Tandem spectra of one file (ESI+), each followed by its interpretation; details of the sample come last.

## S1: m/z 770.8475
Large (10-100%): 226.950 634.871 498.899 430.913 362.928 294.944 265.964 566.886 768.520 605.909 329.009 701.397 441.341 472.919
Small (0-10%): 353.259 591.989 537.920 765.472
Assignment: Probably not a sample metabolite as such: salt cluster ion, C11H7O18F6Na10+. This scan alone may not settle the call. RT 10.5 min.

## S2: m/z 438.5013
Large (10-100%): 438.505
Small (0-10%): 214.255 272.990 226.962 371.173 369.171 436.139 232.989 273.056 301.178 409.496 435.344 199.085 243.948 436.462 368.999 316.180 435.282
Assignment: Tentative composition C30H64N+. This scan alone may not settle the call. RT 10.7 min.

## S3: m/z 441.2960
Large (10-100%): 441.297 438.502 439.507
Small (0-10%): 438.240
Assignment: Tentative composition C26H42NaO4+. This scan alone may not settle the call. Some main peaks are unassigned, so the spectrum may be mixed. RT 10.7 min.

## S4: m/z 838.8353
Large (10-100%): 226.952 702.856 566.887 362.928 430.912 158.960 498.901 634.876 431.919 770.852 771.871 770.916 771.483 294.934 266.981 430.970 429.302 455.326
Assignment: Probably not a sample metabolite as such: salt cluster ion, C12H8O20F6Na11+. This scan alone may not settle the call. RT 10.8 min.

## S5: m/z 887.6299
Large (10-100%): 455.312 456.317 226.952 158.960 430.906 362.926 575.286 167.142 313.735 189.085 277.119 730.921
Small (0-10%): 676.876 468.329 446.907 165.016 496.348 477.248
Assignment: Tentative composition C54H88NaO8+. This scan alone may not settle the call. RT 10.9 min.
Peak formulas, by exact mass: 165.016 C6H6NaO4+

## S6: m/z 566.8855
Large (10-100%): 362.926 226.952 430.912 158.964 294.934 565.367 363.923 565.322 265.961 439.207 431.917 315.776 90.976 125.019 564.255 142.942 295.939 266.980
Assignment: Likely inorganic or metal-containing ion. This scan alone may not settle the call. RT 11.0 min.

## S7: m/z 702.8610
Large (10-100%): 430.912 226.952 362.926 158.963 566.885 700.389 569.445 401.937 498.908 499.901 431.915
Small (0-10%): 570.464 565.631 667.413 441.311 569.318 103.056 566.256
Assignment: Probably not a sample metabolite as such: salt cluster ion, C10H6O16F6Na9+. This scan alone may not settle the call. RT 11.1 min.

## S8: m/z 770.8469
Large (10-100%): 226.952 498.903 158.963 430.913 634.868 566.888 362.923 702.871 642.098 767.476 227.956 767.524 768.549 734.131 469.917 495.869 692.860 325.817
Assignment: Probably not a sample metabolite as such: salt cluster ion, C11H7O18F6Na10+. This scan alone may not settle the call. RT 11.1 min.

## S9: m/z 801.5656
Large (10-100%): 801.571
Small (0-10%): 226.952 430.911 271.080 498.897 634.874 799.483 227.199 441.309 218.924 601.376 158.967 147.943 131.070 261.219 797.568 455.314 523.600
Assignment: Tentative composition C42H82NaO12+. Another ion of the same compound would help confirm this. RT 11.1 min.

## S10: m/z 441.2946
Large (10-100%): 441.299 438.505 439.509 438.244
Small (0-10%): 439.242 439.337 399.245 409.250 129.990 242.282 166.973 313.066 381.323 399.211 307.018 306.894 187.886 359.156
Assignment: Tentative composition C26H42NaO4+. Some main peaks are unassigned, so the spectrum may be mixed. RT 11.3 min.

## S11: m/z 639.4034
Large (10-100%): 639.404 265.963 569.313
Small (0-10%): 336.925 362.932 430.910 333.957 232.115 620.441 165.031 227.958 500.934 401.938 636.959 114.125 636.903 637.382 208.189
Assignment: Tentative composition C33H60NaO10+. This scan alone may not settle the call. RT 11.4 min.

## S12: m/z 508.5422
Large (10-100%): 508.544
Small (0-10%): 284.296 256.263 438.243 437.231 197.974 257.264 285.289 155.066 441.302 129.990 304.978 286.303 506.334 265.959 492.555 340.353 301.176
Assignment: Tentative composition C34H70NO+. This scan alone may not settle the call. RT 11.7 min.

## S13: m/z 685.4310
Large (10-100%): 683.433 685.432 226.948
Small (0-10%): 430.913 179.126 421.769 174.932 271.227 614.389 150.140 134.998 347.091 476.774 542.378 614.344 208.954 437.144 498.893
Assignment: Tentative composition C42H63NaO4P+. Another ion of the same compound would help confirm this. RT 11.7 min.

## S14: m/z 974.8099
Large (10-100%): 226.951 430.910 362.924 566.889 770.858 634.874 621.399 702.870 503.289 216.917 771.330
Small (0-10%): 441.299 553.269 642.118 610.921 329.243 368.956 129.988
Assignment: Tentative composition C63H108NO6+. This scan alone may not settle the call. Some main peaks are unassigned, so the spectrum may be mixed. RT 11.8 min.

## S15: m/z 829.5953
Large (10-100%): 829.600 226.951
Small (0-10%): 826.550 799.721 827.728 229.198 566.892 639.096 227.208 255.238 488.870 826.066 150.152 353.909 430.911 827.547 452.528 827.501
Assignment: Tentative composition C44H86NaO12+. Another ion of the same compound would help confirm this. RT 11.8 min.

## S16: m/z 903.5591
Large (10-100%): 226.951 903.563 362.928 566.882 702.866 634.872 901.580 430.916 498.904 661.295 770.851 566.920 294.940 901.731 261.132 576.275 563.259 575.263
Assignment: Tentative composition C55H75N4O7+. This scan alone may not settle the call. Some main peaks are unassigned, so the spectrum may be mixed. RT 11.8 min.

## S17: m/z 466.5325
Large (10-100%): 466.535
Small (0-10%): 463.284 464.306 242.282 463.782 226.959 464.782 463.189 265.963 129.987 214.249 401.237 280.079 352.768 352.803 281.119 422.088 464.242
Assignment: Tentative composition C32H68N+. This scan alone may not settle the call. RT 12.0 min.

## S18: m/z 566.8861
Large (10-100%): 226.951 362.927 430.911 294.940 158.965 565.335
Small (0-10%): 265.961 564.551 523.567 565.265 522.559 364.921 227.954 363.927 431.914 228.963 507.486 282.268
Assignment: Likely inorganic or metal-containing ion. RT 12.1 min.

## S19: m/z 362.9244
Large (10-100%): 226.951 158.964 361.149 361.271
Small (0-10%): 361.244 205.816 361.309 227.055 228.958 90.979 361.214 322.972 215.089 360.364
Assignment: Likely inorganic or metal-containing ion. RT 12.1 min.

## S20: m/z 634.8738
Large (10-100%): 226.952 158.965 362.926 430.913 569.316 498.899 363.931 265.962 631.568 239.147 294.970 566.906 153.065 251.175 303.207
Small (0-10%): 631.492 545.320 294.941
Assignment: Likely inorganic or metal-containing ion. RT 12.2 min.

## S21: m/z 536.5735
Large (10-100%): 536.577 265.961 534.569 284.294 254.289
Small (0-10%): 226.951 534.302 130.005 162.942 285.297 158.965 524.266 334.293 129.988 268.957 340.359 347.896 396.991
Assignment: Tentative composition C36H74NO+. This scan alone may not settle the call. RT 12.3 min.

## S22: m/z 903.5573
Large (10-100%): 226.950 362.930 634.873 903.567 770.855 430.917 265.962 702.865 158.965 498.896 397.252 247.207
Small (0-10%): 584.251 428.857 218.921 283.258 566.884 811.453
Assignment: Tentative composition C55H75N4O7+. This scan alone may not settle the call. Some main peaks are unassigned, so the spectrum may be mixed. RT 12.4 min.

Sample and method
Source: Cyanobacteria
Instrument: maXis
Study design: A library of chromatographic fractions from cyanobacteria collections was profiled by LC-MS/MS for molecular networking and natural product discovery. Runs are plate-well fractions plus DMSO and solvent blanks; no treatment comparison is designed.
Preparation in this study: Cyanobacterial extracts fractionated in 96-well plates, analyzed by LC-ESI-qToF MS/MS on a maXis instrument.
Method: LC-ESI-qToF MS/MS, maXis
Data set: Cyanobacteria
